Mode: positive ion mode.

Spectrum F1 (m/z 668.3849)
81.0706, 19 (C6H9+); 84.0814, 100; 184.0734, 17 (C9H12O4+•); 235.2058, 21 (C16H27O+); 274.2529, 19 (C19H32N+); 276.2686, 73 (C19H34N+); 362.3529, 34; 486.4778, 25; 522.4553, 20; 558.4304, 20
ID: Composition C31H58NO14+; not identified further. This scan alone may not settle the call. (p = 0.95). RT = 9.5 min

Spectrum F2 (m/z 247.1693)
119.0858, 15 (C9H11+); 124.0872, 64; 131.0855, 16 (C10H11+); 145.1012, 62; 159.1169, 54 (C12H15+ (C4H8O2 lost)); 191.1066, 27 (C12H15O2+ (C4H8 lost)); 201.1639, 50 (C15H21+ (CH2O2 lost)); 205.1226, 15 (C13H17O2+ (C3H6 lost)); 229.1225, 17; 247.1693, 100 (C16H23O2+ precursor)
ID: Composition C16H23O2+; not identified further. (p = 1.00). RT = 9.5 min

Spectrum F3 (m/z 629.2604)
81.0705, 35 (C6H9+); 95.0862, 17 (C7H11+); 161.0963, 20 (C11H13O+); 276.2684, 22; 277.2718, 27; 279.2793, 22; 280.2828, 22; 555.5442, 50; 585.2711, 29 (C33H37N4O6+ (CO2 lost)); 629.2604, 100 (C34H37N4O8+ precursor)
ID: Likely formula C34H36N4O8 ([M+H]+, ion C34H37N4O8+). This scan alone may not settle the call. (p = 0.77). RT = 9.5 min

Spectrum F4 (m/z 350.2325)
75.0923, 25; 81.0704, 100 (C6H9+); 84.0813, 29; 95.0860, 38 (C7H11+); 112.1124, 62; 126.1279, 52; 143.1543, 54; 214.2277, 37; 279.2792, 57; 315.1951, 31
ID: Composition C20H32NO4+; not identified further. This scan alone may not settle the call. (p = 0.94). RT = 9.5 min

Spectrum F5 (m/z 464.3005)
81.0705, 79 (C6H9+); 95.0859, 70 (C7H11+); 107.0858, 81 (C8H11+); 109.1015, 100 (C8H13+); 121.1014, 86; 135.1170, 84 (C10H15+); 151.1117, 75 (C10H15O+); 159.1168, 79 (C12H15+); 171.1168, 71 (C13H15+); 428.2789, 88
ID: Likely formula C26H41NO6 ([M+H]+, ion C26H42NO6+). (p = 0.88). RT = 9.5 min

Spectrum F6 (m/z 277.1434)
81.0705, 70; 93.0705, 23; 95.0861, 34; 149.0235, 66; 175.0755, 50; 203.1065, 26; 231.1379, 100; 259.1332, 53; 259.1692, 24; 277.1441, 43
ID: Losses from the precursor: H2O to 259.1332, CH2O2 to 231.1379. Low-mass fragments fit 149.0235 C8H5O3+, 95.0861 C7H11+, 93.0705 C7H9+, 81.0705 C6H9+. Often a marker: 149.0235 (phthalate); isomers are possible. No confident formula. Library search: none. RT = 9.5 min

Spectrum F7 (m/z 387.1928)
81.0705, 7 (C6H9+); 83.0497, 13 (C5H7O+); 95.0860, 5 (C7H11+); 101.0601, 6 (C5H9O2+); 175.0154, 58; 231.0785, 9; 275.0678, 14 (C13H11N2O5+); 331.1303, 100 (C17H19N2O5+ (C4H8 lost)); 351.3561, 14; 369.2057, 5
ID: Ion formula probably C21H27N2O5+. (p = 0.75). RT = 9.6 min

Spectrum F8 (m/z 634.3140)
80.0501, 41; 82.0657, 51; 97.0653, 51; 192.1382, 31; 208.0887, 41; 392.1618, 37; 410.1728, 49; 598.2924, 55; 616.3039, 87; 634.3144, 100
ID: Low-mass fragments fit 97.0653 C6H9O+, 82.0657 C5H8N+, 80.0501 C5H6N+. No confident formula. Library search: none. RT = 9.6 min

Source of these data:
Source given for the study: environmental samples
Acquired on: Q Exactive
Preparation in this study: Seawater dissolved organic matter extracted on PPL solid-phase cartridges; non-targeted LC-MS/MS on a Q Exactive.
Extract: PPL solid-phase extraction
Material: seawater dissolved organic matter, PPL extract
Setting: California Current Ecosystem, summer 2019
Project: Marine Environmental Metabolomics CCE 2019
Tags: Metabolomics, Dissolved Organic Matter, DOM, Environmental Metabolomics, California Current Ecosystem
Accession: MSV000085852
